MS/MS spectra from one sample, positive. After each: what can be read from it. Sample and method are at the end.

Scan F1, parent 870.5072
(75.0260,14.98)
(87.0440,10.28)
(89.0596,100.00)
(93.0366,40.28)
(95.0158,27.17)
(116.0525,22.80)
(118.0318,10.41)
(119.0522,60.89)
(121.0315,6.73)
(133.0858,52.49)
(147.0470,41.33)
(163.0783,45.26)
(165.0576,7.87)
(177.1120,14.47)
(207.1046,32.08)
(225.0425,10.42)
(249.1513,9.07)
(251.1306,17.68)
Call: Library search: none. Formula: undetermined. Small ions: 89.0596 C4H9O2+, 87.0440 C4H7O2+. Retention time: 387 s.

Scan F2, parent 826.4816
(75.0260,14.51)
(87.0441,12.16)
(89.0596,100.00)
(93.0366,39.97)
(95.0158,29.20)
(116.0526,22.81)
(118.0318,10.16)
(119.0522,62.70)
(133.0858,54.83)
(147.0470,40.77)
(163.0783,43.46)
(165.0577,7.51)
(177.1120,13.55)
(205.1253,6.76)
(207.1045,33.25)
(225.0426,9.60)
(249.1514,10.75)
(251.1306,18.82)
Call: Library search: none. Formula: undetermined. Small ions: 89.0596 C4H9O2+, 87.0441 C4H7O2+. Retention time: 388 s.

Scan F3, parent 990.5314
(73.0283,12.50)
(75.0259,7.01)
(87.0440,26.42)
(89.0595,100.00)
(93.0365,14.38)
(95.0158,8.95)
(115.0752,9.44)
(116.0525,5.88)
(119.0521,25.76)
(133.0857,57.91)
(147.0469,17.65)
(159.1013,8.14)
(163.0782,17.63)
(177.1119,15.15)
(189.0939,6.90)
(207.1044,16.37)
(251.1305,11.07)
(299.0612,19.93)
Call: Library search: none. Formula: undetermined. Small ions: 159.1013 C8H15O3+, 115.0752 C6H11O2+, 89.0595 C4H9O2+, 87.0440 C4H7O2+, 73.0283 C3H5O2+. Retention time: 397 s.

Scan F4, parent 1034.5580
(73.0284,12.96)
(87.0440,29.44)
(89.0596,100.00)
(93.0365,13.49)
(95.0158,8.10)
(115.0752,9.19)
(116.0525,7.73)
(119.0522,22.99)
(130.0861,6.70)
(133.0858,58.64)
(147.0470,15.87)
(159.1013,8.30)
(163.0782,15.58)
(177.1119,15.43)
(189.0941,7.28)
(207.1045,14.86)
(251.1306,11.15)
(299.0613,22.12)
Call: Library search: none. Formula: undetermined. Small ions: 159.1013 C8H15O3+, 130.0861 C6H12NO2+, 115.0752 C6H11O2+, 89.0596 C4H9O2+, 87.0440 C4H7O2+, 73.0284 C3H5O2+. Retention time: 398 s.

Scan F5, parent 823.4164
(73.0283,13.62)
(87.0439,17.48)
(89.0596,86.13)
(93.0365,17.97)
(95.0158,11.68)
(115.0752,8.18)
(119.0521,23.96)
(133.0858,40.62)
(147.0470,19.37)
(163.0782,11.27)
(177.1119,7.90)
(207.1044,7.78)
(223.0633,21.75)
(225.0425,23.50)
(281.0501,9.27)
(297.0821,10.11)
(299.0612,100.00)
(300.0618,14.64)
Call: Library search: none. Formula: undetermined. Small ions: 115.0752 C6H11O2+, 89.0596 C4H9O2+, 87.0439 C4H7O2+, 73.0283 C3H5O2+. Retention time: 399 s.

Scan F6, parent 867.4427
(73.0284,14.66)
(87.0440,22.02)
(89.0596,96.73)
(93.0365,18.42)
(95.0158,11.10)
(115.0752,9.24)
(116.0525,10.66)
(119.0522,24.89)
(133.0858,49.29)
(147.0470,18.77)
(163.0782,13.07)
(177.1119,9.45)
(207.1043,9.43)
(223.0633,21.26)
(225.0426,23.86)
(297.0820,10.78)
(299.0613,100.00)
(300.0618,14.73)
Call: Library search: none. Formula: undetermined. Small ions: 115.0752 C6H11O2+, 89.0596 C4H9O2+, 87.0440 C4H7O2+, 73.0284 C3H5O2+. Retention time: 399 s.

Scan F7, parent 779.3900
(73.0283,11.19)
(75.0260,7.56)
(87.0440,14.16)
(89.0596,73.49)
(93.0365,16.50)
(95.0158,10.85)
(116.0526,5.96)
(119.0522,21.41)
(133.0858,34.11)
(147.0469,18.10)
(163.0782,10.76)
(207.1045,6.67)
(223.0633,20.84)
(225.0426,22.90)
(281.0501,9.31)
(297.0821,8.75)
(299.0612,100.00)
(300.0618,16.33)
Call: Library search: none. Formula: undetermined. Small ions: 89.0596 C4H9O2+, 87.0440 C4H7O2+, 73.0283 C3H5O2+. Retention time: 400 s.

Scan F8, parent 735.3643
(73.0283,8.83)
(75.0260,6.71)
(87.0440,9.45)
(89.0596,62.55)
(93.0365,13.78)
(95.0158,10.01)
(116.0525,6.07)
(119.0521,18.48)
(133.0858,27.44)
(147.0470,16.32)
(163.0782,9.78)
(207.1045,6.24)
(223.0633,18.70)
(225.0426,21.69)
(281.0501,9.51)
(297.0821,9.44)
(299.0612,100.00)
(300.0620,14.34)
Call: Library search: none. Formula: undetermined. Small ions: 89.0596 C4H9O2+, 87.0440 C4H7O2+, 73.0283 C3H5O2+. Retention time: 400 s.

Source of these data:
Source given for the study: built environment
Acquired on: Q Exactive
Preparation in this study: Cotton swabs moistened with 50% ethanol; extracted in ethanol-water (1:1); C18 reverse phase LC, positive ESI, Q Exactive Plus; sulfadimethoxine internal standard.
Extract: 50% ethanol
Surface location: building_door_handle
Setting: research building
Material: metal surface swab
Method: C18 positive ESI Q Exactive Plus
Title: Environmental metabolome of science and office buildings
Keywords: built environment
Repository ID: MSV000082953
